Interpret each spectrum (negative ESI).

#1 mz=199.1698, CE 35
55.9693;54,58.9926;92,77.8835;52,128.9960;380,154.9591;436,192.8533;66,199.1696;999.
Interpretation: Ion formula C12H23O2-; adduct and structure open. The spectrum may be mixed. Elutes at 1355 s.

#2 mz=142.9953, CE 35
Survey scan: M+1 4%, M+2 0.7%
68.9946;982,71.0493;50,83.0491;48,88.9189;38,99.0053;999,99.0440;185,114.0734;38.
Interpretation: Losses from the precursor: CO2 to 99.0053, C2H2O3 to 68.9946. Elutes at 1355 s.

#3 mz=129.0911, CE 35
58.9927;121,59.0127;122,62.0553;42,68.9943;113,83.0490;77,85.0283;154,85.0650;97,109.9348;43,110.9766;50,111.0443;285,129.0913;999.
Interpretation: C7H13O2-; most likely C7H14O2 as [M-H]-. No structure assigned. The spectrum may be mixed. Elutes at 1357 s.

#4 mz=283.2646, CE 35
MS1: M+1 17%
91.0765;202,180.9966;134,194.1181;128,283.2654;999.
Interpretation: Best ion formula, uncertain: C18H35O2-. Elutes at 1358 s.

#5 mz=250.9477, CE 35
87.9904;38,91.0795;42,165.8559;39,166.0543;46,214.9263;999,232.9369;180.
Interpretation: Reads as inorganic or metal-containing ion. (p = 0.80). Elutes at 1360 s.

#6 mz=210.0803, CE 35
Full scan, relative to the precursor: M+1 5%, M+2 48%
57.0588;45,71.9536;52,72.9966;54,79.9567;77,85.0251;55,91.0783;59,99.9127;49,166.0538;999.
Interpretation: Formula candidates: C7H16NO4S-, score 0.52. The first would be C7H17NO4S as [M-H]-. If C7H16NO4S-: fragment formulas: 166.0538 C5H12NO3S-, 91.0783 C4H11O2-. Elutes at 1360 s.

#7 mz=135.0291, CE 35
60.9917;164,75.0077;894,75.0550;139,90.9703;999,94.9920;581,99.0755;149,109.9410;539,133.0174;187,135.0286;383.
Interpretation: Losses from the precursor: C2H4O2 to 75.0077. Fragments with one fitting formula: 75.0077 C2H3O3-. The spectrum may be mixed. Elutes at 1360 s.

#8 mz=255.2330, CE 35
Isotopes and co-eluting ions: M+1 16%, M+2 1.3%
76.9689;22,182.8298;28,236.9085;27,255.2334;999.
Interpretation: Best ion formula, uncertain: C16H31O2-. Elutes at 1365 s.

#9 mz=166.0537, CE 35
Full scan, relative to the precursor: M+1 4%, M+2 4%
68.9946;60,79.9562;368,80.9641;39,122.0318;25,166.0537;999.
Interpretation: Formula candidates: C5H12NO3S-, score 0.43. Elutes at 1367 s.

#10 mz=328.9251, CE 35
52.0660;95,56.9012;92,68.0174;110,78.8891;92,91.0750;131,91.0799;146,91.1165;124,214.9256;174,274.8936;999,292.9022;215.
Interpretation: Reads as inorganic or metal-containing ion. (p = 0.80). Elutes at 1367 s.

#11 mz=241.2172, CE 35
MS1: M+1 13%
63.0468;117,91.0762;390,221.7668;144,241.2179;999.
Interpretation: Best ion formula, uncertain: C15H29O2-. (p = 0.75). Elutes at 1371 s.
Candidates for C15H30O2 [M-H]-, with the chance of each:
  Pentadecanoic acid, CCCCCCCCCCCCCCC(=O)O 0.30
  none of these 0.70
Peak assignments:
  63.0468 C2H7O2- (C13H22 lost)
  91.0762 C4H11O2- (C11H18 lost)
  241.2179 C15H29O2- precursor

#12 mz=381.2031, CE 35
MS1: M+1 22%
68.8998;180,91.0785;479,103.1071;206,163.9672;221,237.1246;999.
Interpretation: Best ion formula, uncertain: C19H29N2O6-. (p = 0.54). Elutes at 1372 s.
Candidates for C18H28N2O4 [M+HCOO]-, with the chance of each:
  Acebutolol, CCCC(=O)Nc1ccc(OCC(O)CNC(C)C)c(C(C)=O)c1 0.30
  none of these 0.70
Peak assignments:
  91.0785 C4H11O2-
  237.1246 C12H17N2O3- (C7H12O3 lost)

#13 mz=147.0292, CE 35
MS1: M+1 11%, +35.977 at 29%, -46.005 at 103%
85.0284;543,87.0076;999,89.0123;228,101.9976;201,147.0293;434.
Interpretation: Best ion formula, uncertain: C5H7O5-. (p = 0.76). Elutes at 1374 s.
Peak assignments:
  85.0284 C4H5O2- (CH2O3 lost)
  87.0076 C3H3O3- (C2H4O2 lost)
  147.0293 C5H7O5- precursor

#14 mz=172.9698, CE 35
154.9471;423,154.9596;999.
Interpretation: Reads as inorganic or metal-containing ion. (p = 0.80). Elutes at 1374 s.

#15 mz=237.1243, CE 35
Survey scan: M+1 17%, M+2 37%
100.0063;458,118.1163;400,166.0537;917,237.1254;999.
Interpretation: Best ion formula, uncertain: C12H17N2O3-. Elutes at 1379 s.

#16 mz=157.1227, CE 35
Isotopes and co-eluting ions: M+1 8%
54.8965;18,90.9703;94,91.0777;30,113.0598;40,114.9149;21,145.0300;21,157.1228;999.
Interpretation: Best ion formula, uncertain: C9H17O2-. A better scan would help confirm this. Elutes at 1384 s.

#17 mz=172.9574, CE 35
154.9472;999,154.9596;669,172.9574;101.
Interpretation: Reads as inorganic or metal-containing ion. (p = 0.80) The spectrum may be mixed. Elutes at 1384 s.

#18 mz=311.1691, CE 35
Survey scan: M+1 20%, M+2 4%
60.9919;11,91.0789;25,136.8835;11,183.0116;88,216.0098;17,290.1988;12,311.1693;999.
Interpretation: Formula candidates: C20H23O3-, score 0.11. Elutes at 1389 s.

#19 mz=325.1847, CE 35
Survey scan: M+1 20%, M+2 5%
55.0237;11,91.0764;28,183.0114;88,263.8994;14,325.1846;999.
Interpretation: Best ion formula, uncertain: C18H29O3S-. (p = 0.54). Elutes at 1392 s.
Candidates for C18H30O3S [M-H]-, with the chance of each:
  Dodecylbenzenesulfonic acid, CCCCCCCCCCCCc1ccc(S(=O)(=O)O)cc1 0.30
  4-dodecan-3-ylbenzenesulfonic acid, CCCCCCCCCC(CC)c1ccc(S(=O)(=O)O)cc1 0.04
  none of these 0.66
Peak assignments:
  91.0764 C4H11O2-
  183.0114 C8H7O3S- (C10H22 lost)
  325.1846 C18H29O3S- precursor

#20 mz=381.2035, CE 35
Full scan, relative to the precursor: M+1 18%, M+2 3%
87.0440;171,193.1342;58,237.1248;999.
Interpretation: Fragments with one fitting formula: 87.0440 C4H7O2-. Formula candidates: C19H29N2O6-, score 0.45. Elutes at 1396 s.

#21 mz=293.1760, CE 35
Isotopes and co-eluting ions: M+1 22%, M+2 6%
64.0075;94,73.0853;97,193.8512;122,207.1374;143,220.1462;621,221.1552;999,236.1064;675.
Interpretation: [M-H]- of C17H26O4; a weak lead is CC(C)(C)C1=CC(O)(CCC(=O)O)C=C(C(C)(C)C)C1=O or something close to it. (p = 0.51). Elutes at 1396 s.
Candidates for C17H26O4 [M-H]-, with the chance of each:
  CC(C)(C)C1=CC(O)(CCC(=O)O)C=C(C(C)(C)C)C1=O 0.33
  2-(3,5-ditert-butyl-4-hydroxyphenoxy)propanoic acid, CC(Oc1cc(C(C)(C)C)c(O)c(C(C)(C)C)c1)C(=O)O 0.10
  none of these 0.57
Peak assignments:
  221.1552 C14H21O2- (C3H4O2 lost)

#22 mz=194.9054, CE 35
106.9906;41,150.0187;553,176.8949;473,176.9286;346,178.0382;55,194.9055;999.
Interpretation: Reads as inorganic or metal-containing ion. A better scan would help confirm this. (p = 0.78) The spectrum may be mixed. Elutes at 1399 s.

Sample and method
Source: Mus musculus
Acquired on: Thermo Q Exactive Orbitrap
Sample: treatment: IL-2 and IL-15 stimulation; material: primary NK cells from spleen
Project: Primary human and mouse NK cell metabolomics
